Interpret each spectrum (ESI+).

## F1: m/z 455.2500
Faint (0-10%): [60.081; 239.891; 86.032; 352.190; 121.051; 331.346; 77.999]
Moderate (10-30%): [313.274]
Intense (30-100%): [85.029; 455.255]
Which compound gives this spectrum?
Low-mass fragments fit 121.051 C5H5N4+, 85.029 C4H5O2+, 60.081 C3H10N+. Possible markers: 85.029 (the acylcarnitine marker). Candidate ion formulas, none certain: C21H35N4O7+ (score 0.09, explains 68%). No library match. tR 435 s.

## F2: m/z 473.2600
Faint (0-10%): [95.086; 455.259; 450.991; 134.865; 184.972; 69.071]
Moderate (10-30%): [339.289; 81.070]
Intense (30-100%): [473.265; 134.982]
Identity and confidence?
Low-mass fragments fit 95.086 C7H11+, 81.070 C6H9+. Formula: undetermined. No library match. tR 442 s.

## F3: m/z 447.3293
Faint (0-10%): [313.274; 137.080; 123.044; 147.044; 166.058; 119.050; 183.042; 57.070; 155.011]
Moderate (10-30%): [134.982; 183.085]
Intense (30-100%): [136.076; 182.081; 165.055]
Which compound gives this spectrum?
Best ion formula, uncertain: C27H44NO4+. The selected precursor is its M+1 isotope peak. tR 450 s.

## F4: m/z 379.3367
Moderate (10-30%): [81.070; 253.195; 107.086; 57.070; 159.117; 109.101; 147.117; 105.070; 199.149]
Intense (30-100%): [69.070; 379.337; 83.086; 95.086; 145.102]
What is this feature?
Best ion formula, uncertain: C28H43+. tR 456 s.
Annotated peaks: m/z 57.070 C4H9+; m/z 69.070 C5H9+; m/z 81.070 C6H9+; m/z 83.086 C6H11+; m/z 95.086 C7H11+; m/z 105.070 C8H9+; m/z 107.086 C8H11+; m/z 109.101 C8H13+; m/z 145.102 C11H13+; m/z 147.117 C11H15+; m/z 159.117 C12H15+; m/z 199.149 C15H19+; m/z 253.195 C19H25+; m/z 379.337 precursor

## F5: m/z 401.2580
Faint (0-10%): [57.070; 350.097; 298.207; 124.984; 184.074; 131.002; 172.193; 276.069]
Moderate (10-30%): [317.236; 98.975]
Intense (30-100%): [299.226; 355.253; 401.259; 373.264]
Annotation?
Losses from the precursor: CO to 373.264, CH2O2 to 355.253. Low-mass fragments fit 57.070 C4H9+. Candidate ion formulas, none certain: C19H37N4O3S+ (score 0.20, explains 66%). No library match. tR 488 s.

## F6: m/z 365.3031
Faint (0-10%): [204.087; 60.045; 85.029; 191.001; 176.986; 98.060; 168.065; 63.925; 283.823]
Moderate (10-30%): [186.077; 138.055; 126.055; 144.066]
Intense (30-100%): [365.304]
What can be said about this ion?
Low-mass fragments fit 144.066 C6H10NO3+, 138.055 C7H8NO2+, 126.055 C6H8NO2+, 98.060 C5H8NO+, 85.029 C4H5O2+, 60.045 C2H6NO+. Formula: undetermined. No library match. tR 495 s.

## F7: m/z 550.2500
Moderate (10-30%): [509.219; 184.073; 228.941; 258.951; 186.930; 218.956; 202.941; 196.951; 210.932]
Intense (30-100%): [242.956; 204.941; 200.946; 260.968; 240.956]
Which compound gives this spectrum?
Best ion formula, uncertain: C24H40NO13+. The call may need more than this one scan. Some main peaks are unassigned, so the spectrum may be mixed. tR 499 s.

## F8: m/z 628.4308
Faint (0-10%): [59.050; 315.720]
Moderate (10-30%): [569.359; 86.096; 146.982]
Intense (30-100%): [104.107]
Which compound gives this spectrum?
Probably LPC 24:1, C32H64NO7P, as [M+Na]+. tR 502 s.
Annotated peaks: m/z 86.096 C5H12N+; m/z 104.107 C5H14NO+; m/z 146.982 C2H5NaO4P+; m/z 569.359 C29H55NaO7P+ loss of C3H9N

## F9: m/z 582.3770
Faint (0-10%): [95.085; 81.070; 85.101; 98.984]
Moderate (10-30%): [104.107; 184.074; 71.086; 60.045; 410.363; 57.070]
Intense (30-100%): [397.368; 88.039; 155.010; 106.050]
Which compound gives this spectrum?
Tentatively the lipid LPS 22:0 (C28H56NO9P, [M+H]+). tR 516 s.
Annotated peaks: m/z 57.070 C4H9+; m/z 60.045 C2H6NO+; m/z 71.086 C5H11+; m/z 81.070 C6H9+; m/z 85.101 C6H13+; m/z 88.039 C3H6NO2+; m/z 95.085 C7H11+; m/z 98.984 H4O4P+; m/z 104.107 C5H14NO+; m/z 106.050 C3H8NO3+; m/z 155.010 C3H8O5P+; m/z 184.074 C5H15NO4P+; m/z 397.368 C25H49O3+; m/z 410.363 C25H48NO3+

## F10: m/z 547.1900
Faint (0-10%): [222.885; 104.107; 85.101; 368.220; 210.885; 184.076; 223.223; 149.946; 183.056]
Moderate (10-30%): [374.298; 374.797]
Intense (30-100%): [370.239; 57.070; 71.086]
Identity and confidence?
Low-mass fragments fit 104.107 C5H14NO+, 85.101 C6H13+, 71.086 C5H11+, 57.070 C4H9+. Formula: undetermined. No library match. tR 529 s.

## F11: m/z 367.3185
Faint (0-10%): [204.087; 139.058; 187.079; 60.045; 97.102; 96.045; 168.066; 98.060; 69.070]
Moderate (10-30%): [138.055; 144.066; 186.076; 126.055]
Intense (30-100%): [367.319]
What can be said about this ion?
Low-mass fragments fit 144.066 C6H10NO3+, 138.055 C7H8NO2+, 126.055 C6H8NO2+, 98.060 C5H8NO+, 97.102 C7H13+, 96.045 C5H6NO+, 69.070 C5H9+, 60.045 C2H6NO+. Formula: undetermined. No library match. tR 530 s.

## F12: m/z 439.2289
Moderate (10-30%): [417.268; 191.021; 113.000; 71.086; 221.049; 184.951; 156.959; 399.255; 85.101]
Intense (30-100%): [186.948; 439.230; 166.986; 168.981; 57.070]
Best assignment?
Low-mass fragments fit 85.101 C6H13+, 71.086 C5H11+, 57.070 C4H9+. Formula: undetermined. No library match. tR 530 s.

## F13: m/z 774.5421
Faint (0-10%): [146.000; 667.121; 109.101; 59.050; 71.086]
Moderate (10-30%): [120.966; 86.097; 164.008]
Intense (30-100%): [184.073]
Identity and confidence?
Best ion formula, uncertain: C43H78NNaO7P+. This ion alone may not settle the call. tR 537 s.
Annotated peaks: m/z 59.050 C3H7O+; m/z 71.086 C5H11+; m/z 86.097 C5H12N+; m/z 109.101 C8H13+; m/z 146.000 C4H5NO3P+; m/z 164.008 C2H8NNaO4P+

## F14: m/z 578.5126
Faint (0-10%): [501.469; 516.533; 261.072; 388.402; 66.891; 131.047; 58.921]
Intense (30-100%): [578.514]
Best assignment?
Ion formula C34H69NNaO4+; adduct and structure open. This ion alone may not settle the call. tR 604 s.

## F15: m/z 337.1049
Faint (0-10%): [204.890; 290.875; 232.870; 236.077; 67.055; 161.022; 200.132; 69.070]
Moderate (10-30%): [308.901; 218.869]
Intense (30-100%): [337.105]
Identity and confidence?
Low-mass fragments fit 69.070 C5H9+, 67.055 C5H7+. Formula: undetermined. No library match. tR 711 s.

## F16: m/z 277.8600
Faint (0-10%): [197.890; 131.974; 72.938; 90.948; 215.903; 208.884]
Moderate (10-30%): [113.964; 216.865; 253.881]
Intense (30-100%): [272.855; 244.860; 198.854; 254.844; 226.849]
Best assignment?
Likely inorganic or metal-containing ion. tR 717 s.

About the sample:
Source: Mus musculus
MS platform: Q Exactive
Run details: method: reverse phase C18, positive ESI, Q Exactive; extract: methanol-water (1:1); material: ileum
Study: ABX 3D Mouse Plates 1-16
Repository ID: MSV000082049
